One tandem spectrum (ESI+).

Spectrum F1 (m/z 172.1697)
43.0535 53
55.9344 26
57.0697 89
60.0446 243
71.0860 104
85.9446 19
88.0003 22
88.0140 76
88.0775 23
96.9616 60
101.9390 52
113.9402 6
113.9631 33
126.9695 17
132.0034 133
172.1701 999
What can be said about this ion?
Tentatively N-octylacetamide, CCCCCCCCNC(C)=O (C10H21NO, [M+H]+). (p = 0.53). Observed at 268 s.
Ranked candidates for C10H21NO [M+H]+: N-octylacetamide, CCCCCCCCNC(C)=O: 53% | N-(6-methylheptyl)acetamide, CC(=O)NCCCCCC(C)C: 3% | not listed: 44%
Annotated peaks: 172.1701: C10H22NO+ precursor | 71.0860: C5H11+ | 60.0446: C2H6NO+ | 57.0697: C4H9+ | 43.0535: C3H7+

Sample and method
Source: Phaeobacter piscinae
Mass spectrometer: 6540 Q-TOF LC/MS
Study design: Phaeobacter piscinae S26 wild type was compared with a TDA-deficient tdaB deletion mutant grown stagnant in IOCG medium. Metabolomes were sampled at 17 h (exponential) and 72 h (stationary) to see how loss of TDA changes the secondary metabolome.
Sample metadata: strain: S26; genome: PRJNA266107; time: 17 h
Title: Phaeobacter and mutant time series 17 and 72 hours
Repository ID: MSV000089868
